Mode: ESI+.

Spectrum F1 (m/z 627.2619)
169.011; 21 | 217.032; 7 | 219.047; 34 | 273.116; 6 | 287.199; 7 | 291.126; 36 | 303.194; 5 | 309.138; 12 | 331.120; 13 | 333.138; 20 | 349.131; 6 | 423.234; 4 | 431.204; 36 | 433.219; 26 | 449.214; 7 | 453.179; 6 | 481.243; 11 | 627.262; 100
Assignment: Tentative composition C28H44NaO14+. A better scan would help confirm this. Confidence 0.73. Retention time: 4.3 min.
Peaks: 627.262 = C28H44NaO14+ (precursor); 481.243 = C25H37O9+; 449.214 = C22H34NaO8+; 433.219 = C22H34NaO7+; 431.204 = C22H32NaO7+; 303.194 = C17H28NaO3+; 287.199 = C17H28NaO2+; 219.047 = C6H12NaO7+; 217.032 = C6H10NaO7+; 169.011 = C5H6NaO5+

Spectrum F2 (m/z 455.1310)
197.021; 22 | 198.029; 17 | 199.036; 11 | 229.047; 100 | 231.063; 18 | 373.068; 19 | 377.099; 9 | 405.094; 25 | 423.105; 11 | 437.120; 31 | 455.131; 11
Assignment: Tentative composition C22H24NaO9+. Confidence 0.66. Retention time: 4.4 min.
Peaks: 455.131 = C22H24NaO9+ (precursor); 437.120 = C22H22NaO8+; 423.105 = C21H20NaO8+; 377.099 = C20H18NaO6+; 231.063 = C11H12NaO4+; 229.047 = C11H10NaO4+; 199.036 = C10H8NaO3+; 198.029 = C10H7NaO3+•; 197.021 = C10H6NaO3+

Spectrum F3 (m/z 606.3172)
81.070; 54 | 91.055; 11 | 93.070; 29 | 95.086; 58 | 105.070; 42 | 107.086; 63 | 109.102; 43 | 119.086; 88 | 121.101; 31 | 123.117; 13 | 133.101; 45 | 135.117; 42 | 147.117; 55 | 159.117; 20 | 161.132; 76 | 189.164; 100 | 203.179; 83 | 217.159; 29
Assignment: By mass alone: 161.132 C12H17+, 159.117 C12H15+, 147.117 C11H15+, 135.117 C10H15+, 133.101 C10H13+, 123.117 C9H15+, 121.101 C9H13+, 119.086 C9H11+, 109.102 C8H13+, 107.086 C8H11+, 105.070 C8H9+, 95.086 C7H11+, 93.070 C7H9+, 91.055 C7H7+, 81.070 C6H9+. Tentative formulas, best first: C34H44N3O7+ 0.20. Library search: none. Retention time: 4.4 min.

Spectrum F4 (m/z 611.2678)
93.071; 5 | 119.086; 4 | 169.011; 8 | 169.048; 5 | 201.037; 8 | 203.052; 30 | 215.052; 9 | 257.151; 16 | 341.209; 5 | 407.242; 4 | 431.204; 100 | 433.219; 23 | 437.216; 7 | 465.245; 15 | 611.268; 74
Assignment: Tentative composition C28H44NaO13+. Confidence 0.70. Retention time: 4.3 min.
Peaks: 611.268 = C28H44NaO13+ (precursor); 465.245 = C23H38NaO8+; 433.219 = C22H34NaO7+; 431.204 = C22H32NaO7+; 341.209 = C20H30NaO3+; 257.151 = C15H22NaO2+; 215.052 = C7H12NaO6+; 203.052 = C6H12NaO6+; 201.037 = C6H10NaO6+; 169.048 = C6H10NaO4+; 169.011 = C5H6NaO5+; 119.086 = C9H11+; 93.071 = C7H9+

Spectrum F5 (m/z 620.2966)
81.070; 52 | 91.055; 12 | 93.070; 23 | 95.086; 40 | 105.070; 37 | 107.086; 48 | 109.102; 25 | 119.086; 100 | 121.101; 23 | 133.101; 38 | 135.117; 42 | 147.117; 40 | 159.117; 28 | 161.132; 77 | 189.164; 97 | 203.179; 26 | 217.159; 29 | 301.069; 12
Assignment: By mass alone: 161.132 C12H17+, 159.117 C12H15+, 147.117 C11H15+, 135.117 C10H15+, 133.101 C10H13+, 121.101 C9H13+, 119.086 C9H11+, 109.102 C8H13+, 107.086 C8H11+, 105.070 C8H9+, 95.086 C7H11+, 93.070 C7H9+, 91.055 C7H7+, 81.070 C6H9+. Tentative formulas, best first: C34H42N3O8+ 0.17. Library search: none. Retention time: 4.4 min.

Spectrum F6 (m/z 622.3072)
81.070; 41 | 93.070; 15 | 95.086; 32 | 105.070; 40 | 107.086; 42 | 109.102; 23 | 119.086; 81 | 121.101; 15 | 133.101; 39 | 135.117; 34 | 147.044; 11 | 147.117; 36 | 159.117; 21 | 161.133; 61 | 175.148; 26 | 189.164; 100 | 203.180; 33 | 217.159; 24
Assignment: Tentative composition C28H48NO14+. Confidence 0.58. Retention time: 4.3 min.
Peaks: 217.159 = C15H21O+; 203.180 = C15H23+; 189.164 = C14H21+; 175.148 = C13H19+; 161.133 = C12H17+; 159.117 = C12H15+; 147.117 = C11H15+; 147.044 = C9H7O2+; 135.117 = C10H15+; 133.101 = C10H13+; 121.101 = C9H13+; 119.086 = C9H11+; 109.102 = C8H13+; 107.086 = C8H11+; 105.070 = C8H9+; 95.086 = C7H11+; 93.070 = C7H9+; 81.070 = C6H9+

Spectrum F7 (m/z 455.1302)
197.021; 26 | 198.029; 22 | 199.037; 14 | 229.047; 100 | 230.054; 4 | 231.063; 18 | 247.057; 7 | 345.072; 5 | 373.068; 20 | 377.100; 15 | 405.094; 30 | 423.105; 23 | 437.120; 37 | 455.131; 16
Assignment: Tentative composition C22H24NaO9+. Confidence 0.66. Retention time: 4.2 min.
Peaks: 455.131 = C22H24NaO9+ (precursor); 437.120 = C22H22NaO8+; 423.105 = C21H20NaO8+; 377.100 = C20H18NaO6+; 247.057 = C11H12NaO5+; 231.063 = C11H12NaO4+; 229.047 = C11H10NaO4+; 199.037 = C10H8NaO3+; 198.029 = C10H7NaO3+•; 197.021 = C10H6NaO3+

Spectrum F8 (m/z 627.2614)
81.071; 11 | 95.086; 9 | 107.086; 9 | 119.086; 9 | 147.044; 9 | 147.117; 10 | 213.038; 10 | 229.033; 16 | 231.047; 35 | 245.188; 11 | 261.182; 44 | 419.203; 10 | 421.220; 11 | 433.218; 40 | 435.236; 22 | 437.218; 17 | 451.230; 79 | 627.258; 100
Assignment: Precursor loses C6H8O6 to 451.230. By mass alone: 147.117 C11H15+, 119.086 C9H11+, 107.086 C8H11+, 95.086 C7H11+. Formula: undetermined. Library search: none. Retention time: 4.1 min.

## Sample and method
Sample origin: Stachytarpheta cayennensis
Mass spectrometer: Q Exactive
Extract: methanol-water (4:1)
Latitude and longitude as deposited: 21.64 N, 158.05 W
Method: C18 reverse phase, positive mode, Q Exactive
Material: plant
Data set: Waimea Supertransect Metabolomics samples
